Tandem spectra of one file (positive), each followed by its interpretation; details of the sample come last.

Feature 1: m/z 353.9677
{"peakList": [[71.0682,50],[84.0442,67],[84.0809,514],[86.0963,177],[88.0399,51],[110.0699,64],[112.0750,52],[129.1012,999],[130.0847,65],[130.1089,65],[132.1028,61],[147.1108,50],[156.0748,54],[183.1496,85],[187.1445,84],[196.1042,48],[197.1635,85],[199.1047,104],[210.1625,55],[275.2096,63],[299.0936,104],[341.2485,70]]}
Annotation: Small ions: 86.0963 C5H12N+, 84.0809 C5H10N+, 84.0442 C4H6NO+. Retention 2.9 min.

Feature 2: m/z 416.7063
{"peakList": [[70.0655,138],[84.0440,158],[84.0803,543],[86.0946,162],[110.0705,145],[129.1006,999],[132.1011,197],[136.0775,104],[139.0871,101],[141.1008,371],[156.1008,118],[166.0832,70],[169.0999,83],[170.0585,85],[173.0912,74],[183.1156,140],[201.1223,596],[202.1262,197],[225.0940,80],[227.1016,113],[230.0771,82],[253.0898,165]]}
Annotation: Small ions: 173.0912 C7H13N2O3+, 169.0999 C13H13+, 110.0705 C5H8N3+, 84.0803 C5H10N+, 84.0440 C4H6NO+, 70.0655 C4H8N+. Retention 3.2 min.

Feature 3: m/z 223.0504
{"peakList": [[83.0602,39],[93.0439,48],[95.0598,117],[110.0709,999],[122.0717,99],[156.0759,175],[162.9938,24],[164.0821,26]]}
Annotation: Unassigned. Retention 0.2 min.

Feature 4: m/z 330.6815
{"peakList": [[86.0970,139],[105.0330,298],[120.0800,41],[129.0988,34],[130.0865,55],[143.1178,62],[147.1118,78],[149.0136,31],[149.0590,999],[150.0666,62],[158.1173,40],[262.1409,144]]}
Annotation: Small ions: 130.0865 C6H12NO2+, 86.0970 C5H12N+. Retention 2.3 min.

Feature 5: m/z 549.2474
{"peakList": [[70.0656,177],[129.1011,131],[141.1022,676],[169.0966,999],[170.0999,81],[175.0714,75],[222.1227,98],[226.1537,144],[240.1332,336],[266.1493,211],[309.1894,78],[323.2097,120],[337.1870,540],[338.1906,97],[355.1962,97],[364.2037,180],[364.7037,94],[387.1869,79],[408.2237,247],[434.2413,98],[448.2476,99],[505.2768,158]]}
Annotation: Small ions: 141.1022 C7H13N2O+, 70.0656 C4H8N+. Retention 3.1 min.

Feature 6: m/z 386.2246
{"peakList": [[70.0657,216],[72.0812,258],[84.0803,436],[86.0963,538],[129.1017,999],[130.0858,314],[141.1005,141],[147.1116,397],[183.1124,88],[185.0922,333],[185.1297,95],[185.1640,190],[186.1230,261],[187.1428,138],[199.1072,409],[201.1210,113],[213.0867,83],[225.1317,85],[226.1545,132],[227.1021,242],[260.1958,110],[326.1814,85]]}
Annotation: Small ions: 147.1116 C6H15N2O2+, 86.0963 C5H12N+, 84.0803 C5H10N+, 72.0812 C4H10N+, 70.0657 C4H8N+. Retention 3.1 min.

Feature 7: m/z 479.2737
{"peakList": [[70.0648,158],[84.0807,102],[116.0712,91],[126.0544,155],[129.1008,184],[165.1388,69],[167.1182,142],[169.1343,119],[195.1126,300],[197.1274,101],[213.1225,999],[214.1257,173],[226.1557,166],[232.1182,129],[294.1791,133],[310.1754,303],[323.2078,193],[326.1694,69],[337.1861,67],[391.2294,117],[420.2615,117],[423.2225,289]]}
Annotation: Small ions: 167.1182 C9H15N2O+, 165.1388 C10H17N2+, 84.0807 C5H10N+, 70.0648 C4H8N+. Retention 3.1 min.

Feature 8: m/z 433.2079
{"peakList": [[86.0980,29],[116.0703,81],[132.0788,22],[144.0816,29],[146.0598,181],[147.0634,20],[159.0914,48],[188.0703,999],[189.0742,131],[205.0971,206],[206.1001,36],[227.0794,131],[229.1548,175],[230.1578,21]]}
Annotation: Tentatively CCC(C)C(N)C(=O)NC(CC(=O)O)C(=O)NC(Cc1c[nH]c2ccccc12)C(=O)O or a related isomer (C21H28N4O6, [M+H]+). Retention 0.9 min.
Assigned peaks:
229.1548 = C11H21N2O3+
227.0794 = C13H11N2O2+
205.0971 = C11H13N2O2+
188.0703 = C11H10NO2+
159.0914 = C10H11N2+
146.0598 = C9H8NO+
116.0703 = C5H10NO2+

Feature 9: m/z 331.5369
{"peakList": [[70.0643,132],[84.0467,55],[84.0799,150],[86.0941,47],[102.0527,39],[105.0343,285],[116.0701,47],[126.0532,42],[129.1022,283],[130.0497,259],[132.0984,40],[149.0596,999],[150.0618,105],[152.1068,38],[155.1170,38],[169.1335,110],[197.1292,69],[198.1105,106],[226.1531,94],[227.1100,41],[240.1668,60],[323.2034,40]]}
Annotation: Small ions: 130.0497 C5H8NO3+, 129.1022 C6H13N2O+, 84.0799 C5H10N+, 70.0643 C4H8N+. Retention 3.2 min.

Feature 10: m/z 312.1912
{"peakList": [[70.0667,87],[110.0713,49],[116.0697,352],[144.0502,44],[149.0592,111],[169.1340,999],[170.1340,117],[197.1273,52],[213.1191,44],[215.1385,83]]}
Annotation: Composition C15H26N3O4+; not identified further. This scan alone may not settle the call. Retention 0.9 min.

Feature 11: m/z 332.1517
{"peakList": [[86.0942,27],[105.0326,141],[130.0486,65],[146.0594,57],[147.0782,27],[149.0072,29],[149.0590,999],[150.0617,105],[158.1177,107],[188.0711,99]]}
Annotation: [M+NH4]+ of C18H18O5; probably Diethylene glycol dibenzoate, O=C(OCCOCCOC(=O)c1ccccc1)c1ccccc1 or a near isomer. Class: Benzene and substituted derivatives. Retention 2.5 min.
Assigned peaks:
158.1177 = C8H16NO2+
149.0590 = C9H9O2+
105.0326 = C7H5O+
Possible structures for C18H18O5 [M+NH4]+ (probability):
47% Diethylene glycol dibenzoate, O=C(OCCOCCOC(=O)c1ccccc1)c1ccccc1
53% none of these

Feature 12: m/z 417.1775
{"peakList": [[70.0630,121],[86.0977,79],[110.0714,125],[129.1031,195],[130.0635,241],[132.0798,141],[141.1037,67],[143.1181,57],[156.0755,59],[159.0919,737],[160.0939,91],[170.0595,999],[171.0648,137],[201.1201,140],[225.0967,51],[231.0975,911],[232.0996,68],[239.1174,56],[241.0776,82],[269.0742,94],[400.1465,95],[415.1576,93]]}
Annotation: [M+H]+ of C20H24N4O6; probably NC(Cc1c[nH]c2ccccc12)C(=O)N1CCCC1C(=O)NC(CC(=O)O)C(=O)O or a near isomer. Class: Carboxylic acids and derivatives. Retention 3.1 min.
Assigned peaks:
400.1465 = C20H22N3O6+ loss of NH3
239.1174 = C15H15N2O+
231.0975 = C9H15N2O5+
225.0967 = C9H13N4O3+
170.0595 = C11H8NO+
159.0919 = C10H11N2+
156.0755 = C6H10N3O2+
143.1181 = C7H15N2O+
132.0798 = C9H10N+
110.0714 = C5H8N3+
Possible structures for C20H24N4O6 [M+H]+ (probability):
72% NC(Cc1c[nH]c2ccccc12)C(=O)N1CCCC1C(=O)NC(CC(=O)O)C(=O)O
28% none of these

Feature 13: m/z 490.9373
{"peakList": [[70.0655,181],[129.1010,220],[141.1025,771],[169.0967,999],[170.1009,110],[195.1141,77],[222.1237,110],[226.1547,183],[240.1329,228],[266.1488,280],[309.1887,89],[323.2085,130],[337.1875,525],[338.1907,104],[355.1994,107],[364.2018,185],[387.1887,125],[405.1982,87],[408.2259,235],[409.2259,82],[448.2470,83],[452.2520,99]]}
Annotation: Small ions: 141.1025 C7H13N2O+, 70.0655 C4H8N+. Retention 3.0 min.

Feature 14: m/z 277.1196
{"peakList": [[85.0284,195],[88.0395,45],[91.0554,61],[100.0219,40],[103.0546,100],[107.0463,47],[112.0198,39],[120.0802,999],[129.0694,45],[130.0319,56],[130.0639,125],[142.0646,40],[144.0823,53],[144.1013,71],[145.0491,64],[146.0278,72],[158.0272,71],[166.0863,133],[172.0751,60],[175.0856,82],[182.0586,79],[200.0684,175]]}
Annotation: Small ions: 166.0863 C9H12NO2+, 130.0639 C9H8N+, 120.0802 C8H10N+, 103.0546 C8H7+, 85.0284 C4H5O2+. Retention 0.9 min.

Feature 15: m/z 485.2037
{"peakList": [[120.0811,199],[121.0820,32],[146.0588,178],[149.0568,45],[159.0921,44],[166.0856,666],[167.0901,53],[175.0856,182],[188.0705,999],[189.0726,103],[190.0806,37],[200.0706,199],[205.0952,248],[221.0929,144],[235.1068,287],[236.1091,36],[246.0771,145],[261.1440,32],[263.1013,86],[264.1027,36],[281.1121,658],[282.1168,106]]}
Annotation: Likely formula C24H28N4O7 ([M+H]+, ion C24H29N4O7+). Retention 0.9 min.
Assigned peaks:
281.1121 = C13H17N2O5+
263.1013 = C13H15N2O4+
246.0771 = C16H10N2O+•
235.1068 = C12H15N2O3+
221.0929 = C14H11N3+•
200.0706 = C12H10NO2+
188.0705 = C11H10NO2+
175.0856 = C10H11N2O+
166.0856 = C9H12NO2+
146.0588 = C9H8NO+
120.0811 = C8H10N+
Possible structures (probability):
6% NC(Cc1ccccc1)C(=O)NCC(=O)NC(CC(=O)O)C(=O)NC(Cc1ccccc1)C(=O)O as [M+H]+ (in silico)
5% O=C(O)CC(NC(Cc1c[nH]c2ccccc12)C(=O)O)C(=O)NC(Cc1ccccc1)C(=O)O as [M+NH4]+ (in silico)
89% none of these

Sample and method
Source given for the study: food metagenome
Mass spectrometer: maXis
Material: food
Method: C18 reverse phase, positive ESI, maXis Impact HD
Extract: ethanol-water
Project: GFOP - Food - Plate1-26;28
MassIVE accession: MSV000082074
